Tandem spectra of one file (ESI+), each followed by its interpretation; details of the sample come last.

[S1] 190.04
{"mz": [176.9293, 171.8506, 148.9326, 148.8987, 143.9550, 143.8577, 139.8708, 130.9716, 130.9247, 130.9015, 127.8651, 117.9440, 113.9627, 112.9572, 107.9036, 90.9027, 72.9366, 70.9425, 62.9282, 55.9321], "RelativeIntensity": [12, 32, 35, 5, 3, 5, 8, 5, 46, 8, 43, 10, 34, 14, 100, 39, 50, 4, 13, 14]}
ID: Likely inorganic or metal-containing ion. Estimated probability 0.80. Observed at 19.6 min.

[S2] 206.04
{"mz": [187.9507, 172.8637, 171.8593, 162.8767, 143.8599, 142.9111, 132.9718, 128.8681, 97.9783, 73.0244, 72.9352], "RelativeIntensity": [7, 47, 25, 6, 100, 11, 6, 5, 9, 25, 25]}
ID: Likely inorganic or metal-containing ion. Estimated probability 0.80. Observed at 19.6 min.

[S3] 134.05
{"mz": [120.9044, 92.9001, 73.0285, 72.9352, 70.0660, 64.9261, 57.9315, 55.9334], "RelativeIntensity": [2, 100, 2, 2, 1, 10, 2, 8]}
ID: Likely inorganic or metal-containing ion. Estimated probability 0.80. Observed at 19.6 min.

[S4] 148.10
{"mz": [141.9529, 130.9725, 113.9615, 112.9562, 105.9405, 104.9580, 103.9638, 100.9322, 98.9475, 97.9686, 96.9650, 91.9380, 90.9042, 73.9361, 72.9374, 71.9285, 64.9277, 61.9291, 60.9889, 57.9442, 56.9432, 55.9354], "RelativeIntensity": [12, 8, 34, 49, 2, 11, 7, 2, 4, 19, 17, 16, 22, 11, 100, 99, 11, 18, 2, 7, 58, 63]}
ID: Likely inorganic or metal-containing ion. Estimated probability 0.80. Observed at 19.6 min.

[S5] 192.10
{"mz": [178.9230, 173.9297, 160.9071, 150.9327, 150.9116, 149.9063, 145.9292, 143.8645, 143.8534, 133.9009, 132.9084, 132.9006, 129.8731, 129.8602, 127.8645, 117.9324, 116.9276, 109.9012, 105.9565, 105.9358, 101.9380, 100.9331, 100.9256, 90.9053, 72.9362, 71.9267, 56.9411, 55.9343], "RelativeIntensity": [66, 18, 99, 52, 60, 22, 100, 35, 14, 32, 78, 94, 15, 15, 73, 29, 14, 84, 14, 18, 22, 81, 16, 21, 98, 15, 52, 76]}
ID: Likely inorganic or metal-containing ion. This scan alone may not settle the call. Estimated probability 0.78. Observed at 19.6 min.

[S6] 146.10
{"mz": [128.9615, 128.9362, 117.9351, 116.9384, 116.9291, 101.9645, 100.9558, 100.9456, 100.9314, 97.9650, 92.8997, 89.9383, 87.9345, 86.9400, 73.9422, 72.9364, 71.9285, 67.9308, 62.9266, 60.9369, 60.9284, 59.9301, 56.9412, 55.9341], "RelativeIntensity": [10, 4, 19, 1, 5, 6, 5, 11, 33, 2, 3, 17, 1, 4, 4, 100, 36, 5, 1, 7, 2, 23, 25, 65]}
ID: Likely inorganic or metal-containing ion. Estimated probability 0.80. Observed at 19.6 min.

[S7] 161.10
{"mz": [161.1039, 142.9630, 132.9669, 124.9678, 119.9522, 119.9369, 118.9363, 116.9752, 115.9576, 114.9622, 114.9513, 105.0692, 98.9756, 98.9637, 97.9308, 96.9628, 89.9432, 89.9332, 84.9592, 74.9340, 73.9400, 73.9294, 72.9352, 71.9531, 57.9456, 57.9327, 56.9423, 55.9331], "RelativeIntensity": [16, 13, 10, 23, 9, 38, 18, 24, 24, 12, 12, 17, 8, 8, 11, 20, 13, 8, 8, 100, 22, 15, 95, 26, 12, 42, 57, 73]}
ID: Likely inorganic or metal-containing ion. Estimated probability 0.80. Observed at 19.6 min.

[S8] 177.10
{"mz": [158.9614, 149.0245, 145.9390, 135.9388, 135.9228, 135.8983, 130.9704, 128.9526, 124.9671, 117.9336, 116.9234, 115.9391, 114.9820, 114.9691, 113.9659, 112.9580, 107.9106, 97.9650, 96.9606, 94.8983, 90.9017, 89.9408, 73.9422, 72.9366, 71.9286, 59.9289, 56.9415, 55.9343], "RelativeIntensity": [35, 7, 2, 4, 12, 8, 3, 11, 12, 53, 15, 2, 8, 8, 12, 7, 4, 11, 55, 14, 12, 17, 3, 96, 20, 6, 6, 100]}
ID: Likely inorganic or metal-containing ion. Estimated probability 0.80. Observed at 19.6 min.

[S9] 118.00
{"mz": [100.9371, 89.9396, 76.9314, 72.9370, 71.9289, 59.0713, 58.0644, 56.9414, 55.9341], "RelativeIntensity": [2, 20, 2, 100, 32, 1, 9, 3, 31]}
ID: Likely inorganic or metal-containing ion. Estimated probability 0.80. Observed at 19.6 min.

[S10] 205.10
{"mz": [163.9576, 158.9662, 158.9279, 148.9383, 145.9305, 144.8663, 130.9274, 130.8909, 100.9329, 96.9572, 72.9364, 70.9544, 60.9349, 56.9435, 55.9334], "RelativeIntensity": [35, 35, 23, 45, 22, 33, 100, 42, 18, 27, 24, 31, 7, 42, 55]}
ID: Likely inorganic or metal-containing ion. This scan alone may not settle the call. Estimated probability 0.78. Observed at 19.6 min.

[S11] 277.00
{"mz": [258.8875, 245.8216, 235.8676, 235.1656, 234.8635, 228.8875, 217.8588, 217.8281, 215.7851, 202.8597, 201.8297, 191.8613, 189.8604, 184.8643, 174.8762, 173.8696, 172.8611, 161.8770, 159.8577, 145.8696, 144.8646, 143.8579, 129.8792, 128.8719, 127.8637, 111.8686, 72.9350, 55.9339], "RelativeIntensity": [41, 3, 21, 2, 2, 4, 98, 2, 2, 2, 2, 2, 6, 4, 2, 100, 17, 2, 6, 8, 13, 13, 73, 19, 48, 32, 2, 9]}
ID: Likely inorganic or metal-containing ion. Estimated probability 0.80. Observed at 19.6 min.

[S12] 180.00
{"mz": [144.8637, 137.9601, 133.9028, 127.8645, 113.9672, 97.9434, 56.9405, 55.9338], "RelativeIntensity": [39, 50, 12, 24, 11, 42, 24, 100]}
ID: Likely inorganic or metal-containing ion. This scan alone may not settle the call. Estimated probability 0.78. Observed at 19.6 min.

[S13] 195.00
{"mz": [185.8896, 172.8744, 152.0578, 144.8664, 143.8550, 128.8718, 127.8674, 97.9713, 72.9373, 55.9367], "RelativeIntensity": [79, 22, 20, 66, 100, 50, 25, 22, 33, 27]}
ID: Likely inorganic or metal-containing ion. Estimated probability 0.80. Observed at 19.6 min.

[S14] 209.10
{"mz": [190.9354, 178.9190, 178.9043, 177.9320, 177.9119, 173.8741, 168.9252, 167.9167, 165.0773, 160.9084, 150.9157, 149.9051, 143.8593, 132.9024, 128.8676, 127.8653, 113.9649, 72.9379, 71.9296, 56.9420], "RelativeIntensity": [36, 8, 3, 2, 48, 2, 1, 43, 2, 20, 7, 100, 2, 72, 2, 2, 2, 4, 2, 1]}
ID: Likely inorganic or metal-containing ion. Estimated probability 0.80. Observed at 19.6 min.

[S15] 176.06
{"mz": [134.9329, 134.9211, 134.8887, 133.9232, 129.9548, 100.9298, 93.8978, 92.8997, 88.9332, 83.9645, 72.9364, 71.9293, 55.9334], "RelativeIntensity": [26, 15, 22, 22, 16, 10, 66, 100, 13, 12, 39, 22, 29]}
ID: Likely inorganic or metal-containing ion. Estimated probability 0.80. Observed at 19.6 min.

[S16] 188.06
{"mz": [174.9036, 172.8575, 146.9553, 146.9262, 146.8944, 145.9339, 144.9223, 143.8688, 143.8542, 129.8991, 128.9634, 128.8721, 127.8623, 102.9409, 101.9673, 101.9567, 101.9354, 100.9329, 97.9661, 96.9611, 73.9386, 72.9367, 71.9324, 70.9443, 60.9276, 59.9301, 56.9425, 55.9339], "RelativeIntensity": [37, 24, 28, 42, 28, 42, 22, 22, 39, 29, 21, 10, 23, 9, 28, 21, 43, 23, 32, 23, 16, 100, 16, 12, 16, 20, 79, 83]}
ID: Likely inorganic or metal-containing ion. Estimated probability 0.80. Observed at 19.6 min.

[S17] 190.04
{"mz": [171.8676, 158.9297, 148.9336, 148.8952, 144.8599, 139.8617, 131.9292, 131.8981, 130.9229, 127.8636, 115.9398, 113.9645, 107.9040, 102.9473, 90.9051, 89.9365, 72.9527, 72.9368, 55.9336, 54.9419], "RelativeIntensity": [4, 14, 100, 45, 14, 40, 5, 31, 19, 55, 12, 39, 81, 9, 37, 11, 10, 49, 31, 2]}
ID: Likely inorganic or metal-containing ion. Estimated probability 0.80. Observed at 19.6 min.

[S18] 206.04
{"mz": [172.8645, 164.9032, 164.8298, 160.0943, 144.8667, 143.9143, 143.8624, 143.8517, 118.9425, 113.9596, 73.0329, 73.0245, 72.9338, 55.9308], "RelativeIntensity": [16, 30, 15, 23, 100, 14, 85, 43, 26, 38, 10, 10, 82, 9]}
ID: Likely inorganic or metal-containing ion. Estimated probability 0.80. Observed at 19.7 min.

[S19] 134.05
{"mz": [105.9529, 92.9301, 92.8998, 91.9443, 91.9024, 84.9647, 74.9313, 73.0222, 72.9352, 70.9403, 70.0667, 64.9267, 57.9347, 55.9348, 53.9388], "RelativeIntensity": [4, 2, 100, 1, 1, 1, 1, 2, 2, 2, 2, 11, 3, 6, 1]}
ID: Likely inorganic or metal-containing ion. Estimated probability 0.80. Observed at 19.7 min.

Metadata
MS platform: ABI Sciex 5600 TripleTOF
Sample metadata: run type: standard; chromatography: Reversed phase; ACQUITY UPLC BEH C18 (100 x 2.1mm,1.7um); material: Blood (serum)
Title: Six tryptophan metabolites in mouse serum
